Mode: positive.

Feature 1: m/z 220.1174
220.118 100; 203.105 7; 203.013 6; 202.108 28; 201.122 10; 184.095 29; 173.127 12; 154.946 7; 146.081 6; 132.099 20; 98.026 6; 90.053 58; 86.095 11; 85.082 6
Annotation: The ion is C9H18NO5+. Elutes at 0.8 min.

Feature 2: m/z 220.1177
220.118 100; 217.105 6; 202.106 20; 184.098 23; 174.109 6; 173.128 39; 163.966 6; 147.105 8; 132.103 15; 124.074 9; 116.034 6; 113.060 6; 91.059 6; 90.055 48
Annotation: [M+H]+ of C9H17NO5; best candidate, uncertain: pantothenic acid, CC(C)(CO)C(O)C(=O)NCCC(=O)O. Elutes at 0.8 min.

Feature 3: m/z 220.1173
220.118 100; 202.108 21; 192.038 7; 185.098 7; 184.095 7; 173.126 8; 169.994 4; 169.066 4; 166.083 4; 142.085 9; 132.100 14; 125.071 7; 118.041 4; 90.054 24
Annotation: Ion C9H18NO5+, likely [M+H]+ of C9H17NO5; structure open. Elutes at 0.8 min.

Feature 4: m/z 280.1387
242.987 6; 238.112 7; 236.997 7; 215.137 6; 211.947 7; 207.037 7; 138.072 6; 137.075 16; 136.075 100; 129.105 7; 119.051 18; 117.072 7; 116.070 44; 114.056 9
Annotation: By mass alone: 116.070 C5H10NO2+. Ranked ion formulas (unconfirmed): C11H22NO7+ 0.18. Elutes at 1.3 min.

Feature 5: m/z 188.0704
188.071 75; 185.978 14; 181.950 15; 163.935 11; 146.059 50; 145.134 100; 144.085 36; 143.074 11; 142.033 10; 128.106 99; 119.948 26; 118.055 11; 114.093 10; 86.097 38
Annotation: The ion is C11H10NO2+. This scan alone may not settle the call. Elutes at 1.3 min.

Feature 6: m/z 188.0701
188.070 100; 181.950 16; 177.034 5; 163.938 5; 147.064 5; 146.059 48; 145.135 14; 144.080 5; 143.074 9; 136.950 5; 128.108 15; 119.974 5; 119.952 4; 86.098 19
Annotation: The ion is C11H10NO2+. Elutes at 1.4 min.

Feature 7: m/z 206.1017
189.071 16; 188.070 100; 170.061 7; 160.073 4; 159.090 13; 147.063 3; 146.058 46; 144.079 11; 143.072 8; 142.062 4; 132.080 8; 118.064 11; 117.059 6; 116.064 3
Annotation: Unassigned. Elutes at 1.4 min.

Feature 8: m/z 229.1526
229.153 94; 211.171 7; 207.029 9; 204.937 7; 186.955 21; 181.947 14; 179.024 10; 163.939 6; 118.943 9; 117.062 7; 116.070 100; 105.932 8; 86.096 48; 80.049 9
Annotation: By mass alone: 116.070 C5H10NO2+, 86.096 C5H12N+. Possible markers: 86.096 (leucine or isoleucine immonium). Elutes at 1.6 min.

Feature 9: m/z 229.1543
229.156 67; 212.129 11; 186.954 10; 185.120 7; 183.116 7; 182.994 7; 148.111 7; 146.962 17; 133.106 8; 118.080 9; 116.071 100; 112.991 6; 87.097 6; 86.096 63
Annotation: Ranked ion formulas (unconfirmed): C11H21N2O3+ 0.71. Top candidate: [M+H]+ of C11H20N2O3. Assuming C11H21N2O3+: assigned ions: 148.111 C10H14N+, 116.071 C5H10NO2+, 86.096 C5H12N+. Elutes at 1.7 min.

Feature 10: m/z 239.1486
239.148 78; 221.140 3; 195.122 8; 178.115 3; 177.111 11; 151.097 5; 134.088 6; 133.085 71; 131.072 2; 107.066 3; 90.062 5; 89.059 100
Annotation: Likely pentaethylene glycol, OCCOCCOCCOCCOCCO (C10H22O6, [M+H]+). Likely class: Organooxygen compounds. This scan alone may not settle the call. Elutes at 1.7 min.
Ranked candidates for C10H22O6 [M+H]+: pentaethylene glycol, OCCOCCOCCOCCOCCO, p=0.86 | none of these, p=0.14
Assigned peaks: 89.059: C4H9O2+ | 133.085: C6H13O3+ | 151.097: C6H15O4+ (C4H8O2 lost) | 177.111: C8H17O4+ (C2H6O2 lost) | 195.122: C8H19O5+ (C2H4O lost) | 239.148: C10H23O6+ precursor

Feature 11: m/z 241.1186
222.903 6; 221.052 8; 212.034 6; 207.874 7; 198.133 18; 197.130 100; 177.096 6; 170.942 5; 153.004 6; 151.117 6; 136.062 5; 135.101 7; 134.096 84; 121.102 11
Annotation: The ion is C11H17N2O4+. This scan alone may not settle the call. Elutes at 2.0 min.

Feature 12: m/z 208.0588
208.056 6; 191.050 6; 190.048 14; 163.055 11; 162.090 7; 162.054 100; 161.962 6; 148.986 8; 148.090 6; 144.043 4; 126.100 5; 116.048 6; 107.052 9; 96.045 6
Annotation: Mass differences fit H2O to 190.048, CH2O2 to 162.054. Elutes at 2.0 min.

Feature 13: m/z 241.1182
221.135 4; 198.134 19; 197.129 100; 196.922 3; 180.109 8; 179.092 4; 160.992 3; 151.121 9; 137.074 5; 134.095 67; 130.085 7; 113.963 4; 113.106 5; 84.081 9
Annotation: The ion is C11H17N2O4+. This scan alone may not settle the call. Elutes at 2.0 min.

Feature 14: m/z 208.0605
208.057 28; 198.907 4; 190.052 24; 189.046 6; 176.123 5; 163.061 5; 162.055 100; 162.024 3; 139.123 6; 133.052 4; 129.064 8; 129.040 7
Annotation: Ion C10H10NO4+, likely [M+H]+ of C10H9NO4; structure open. This scan alone may not settle the call. Elutes at 2.0 min.
Assigned peaks: 162.055: C9H8NO2+ (CH2O2 lost)

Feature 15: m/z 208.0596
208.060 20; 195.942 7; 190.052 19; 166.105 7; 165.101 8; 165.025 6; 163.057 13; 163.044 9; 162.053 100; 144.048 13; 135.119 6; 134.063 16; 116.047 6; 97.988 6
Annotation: The ion is C10H10NO4+. This scan alone may not settle the call. Elutes at 2.0 min.

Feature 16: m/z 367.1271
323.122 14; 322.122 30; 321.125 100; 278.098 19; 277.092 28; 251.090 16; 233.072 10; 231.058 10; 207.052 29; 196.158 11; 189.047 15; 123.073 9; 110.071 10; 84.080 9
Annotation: Best ion formula, uncertain: C20H19N2O5+. This scan alone may not settle the call. Elutes at 2.1 min.

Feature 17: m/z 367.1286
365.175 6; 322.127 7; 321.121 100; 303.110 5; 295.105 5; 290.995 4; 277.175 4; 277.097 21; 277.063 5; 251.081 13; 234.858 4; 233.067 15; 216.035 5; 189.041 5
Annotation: Best ion formula, uncertain: C20H19N2O5+. This scan alone may not settle the call. Elutes at 2.1 min.
Assigned peaks: 233.067: C12H11NO4+• | 251.081: C15H11N2O2+ | 277.097: C17H13N2O2+ (C3H6O3 lost) | 321.121: C19H17N2O3+ (CH2O2 lost)

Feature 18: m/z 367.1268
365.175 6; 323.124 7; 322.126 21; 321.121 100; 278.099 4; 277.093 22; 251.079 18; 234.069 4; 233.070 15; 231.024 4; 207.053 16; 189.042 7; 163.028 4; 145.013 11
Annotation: Best ion formula, uncertain: C20H19N2O5+. This scan alone may not settle the call. Elutes at 2.1 min.

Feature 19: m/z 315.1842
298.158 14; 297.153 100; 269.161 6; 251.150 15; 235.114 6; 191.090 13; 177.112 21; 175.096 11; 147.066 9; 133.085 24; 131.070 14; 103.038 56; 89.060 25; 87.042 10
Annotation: Reads as magnesium adduct ion (MgC15H31O3S+). Elutes at 2.1 min.

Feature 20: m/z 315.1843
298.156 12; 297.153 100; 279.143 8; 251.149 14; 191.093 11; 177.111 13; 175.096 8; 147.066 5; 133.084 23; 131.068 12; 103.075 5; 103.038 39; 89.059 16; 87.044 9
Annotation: Reads as magnesium adduct ion (MgC15H31O3S+). Elutes at 2.1 min.

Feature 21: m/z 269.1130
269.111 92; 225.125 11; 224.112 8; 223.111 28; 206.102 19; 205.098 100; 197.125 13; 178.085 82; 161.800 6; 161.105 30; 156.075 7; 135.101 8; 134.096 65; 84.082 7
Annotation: Mass differences fit CH2O2 + H2O to 205.098. By mass alone: 134.096 C9H12N+. Elutes at 2.2 min.

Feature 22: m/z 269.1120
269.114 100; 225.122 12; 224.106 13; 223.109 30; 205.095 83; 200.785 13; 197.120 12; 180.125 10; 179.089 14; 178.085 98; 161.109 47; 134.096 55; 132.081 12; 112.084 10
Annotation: Ion C12H17N2O5+, likely [M+H]+ of C12H16N2O5; structure open. Likely class: Carboxylic acids and derivatives. This scan alone may not settle the call. Elutes at 2.2 min.
Ranked candidates for C12H16N2O5 [M+H]+: NC(CCCCn1c(C=O)ccc1C(=O)O)C(=O)O (in silico), p=0.15 | none of these, p=0.85
Assigned peaks: 132.081: C9H10N+ | 134.096: C9H12N+ | 178.085: C10H12NO2+ (C2H5NO3 lost) | 180.125: C10H16N2O+• | 269.114: C12H17N2O5+ precursor

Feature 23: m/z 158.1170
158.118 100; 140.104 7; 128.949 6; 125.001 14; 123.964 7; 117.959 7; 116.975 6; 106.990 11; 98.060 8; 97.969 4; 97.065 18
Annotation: Ion C8H16NO2+, likely [M+H]+ of C8H15NO2; structure open. Elutes at 2.2 min.

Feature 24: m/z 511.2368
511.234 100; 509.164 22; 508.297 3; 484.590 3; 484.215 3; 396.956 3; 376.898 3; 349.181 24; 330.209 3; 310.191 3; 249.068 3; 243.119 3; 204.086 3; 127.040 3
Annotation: Best ion formula, uncertain: C20H40NaO13+. Another ion of the same compound would help confirm this. Elutes at 2.2 min.

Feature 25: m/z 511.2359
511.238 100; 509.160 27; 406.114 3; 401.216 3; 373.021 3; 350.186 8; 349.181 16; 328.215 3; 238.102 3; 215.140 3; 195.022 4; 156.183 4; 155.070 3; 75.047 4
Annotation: Best ion formula, uncertain: C20H40NaO13+. Another ion of the same compound would help confirm this. Elutes at 2.2 min.

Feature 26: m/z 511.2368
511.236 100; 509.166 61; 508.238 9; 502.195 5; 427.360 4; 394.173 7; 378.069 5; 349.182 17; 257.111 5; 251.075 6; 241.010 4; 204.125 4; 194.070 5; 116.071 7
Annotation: Best ion formula, uncertain: C20H40NaO13+. Another ion of the same compound would help confirm this. Elutes at 2.3 min.

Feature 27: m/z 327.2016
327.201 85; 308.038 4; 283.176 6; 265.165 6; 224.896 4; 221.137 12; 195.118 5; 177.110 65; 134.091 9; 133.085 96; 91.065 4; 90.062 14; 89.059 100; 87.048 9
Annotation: Best structure, with high confidence: heptaethylene glycol, OCCOCCOCCOCCOCCOCCOCCO (C14H30O8, [M+H]+). This scan alone may not settle the call. Elutes at 2.3 min.
Ranked candidates for C14H30O8 [M+H]+: heptaethylene glycol, OCCOCCOCCOCCOCCOCCOCCO, p=0.93 | none of these, p=0.07
Assigned peaks: 89.059: C4H9O2+ | 133.085: C6H13O3+ | 221.137: C10H21O5+ | 283.176: C12H27O7+ (C2H4O lost) | 327.201: C14H31O8+ precursor

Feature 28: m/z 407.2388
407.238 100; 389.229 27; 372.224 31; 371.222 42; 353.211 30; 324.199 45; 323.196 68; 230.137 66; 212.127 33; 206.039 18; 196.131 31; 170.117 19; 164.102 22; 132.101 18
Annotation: Best ion formula, uncertain: C18H35N2O8+. Elutes at 2.3 min.

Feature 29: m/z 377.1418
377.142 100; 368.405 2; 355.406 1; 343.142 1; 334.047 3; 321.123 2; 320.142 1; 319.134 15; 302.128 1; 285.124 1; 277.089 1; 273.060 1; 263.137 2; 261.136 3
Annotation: Best ion formula, uncertain: C14H26NaO10+. This scan alone may not settle the call. Elutes at 2.4 min.

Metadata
Organism: Homo sapiens
Mass spectrometer: maXis impact HD
Method: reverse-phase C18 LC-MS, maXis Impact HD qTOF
Extract: 90% ethanol-water
Material: stool (fecal swab)
Project: American Gut Phase 1 - Metabolomics
Repository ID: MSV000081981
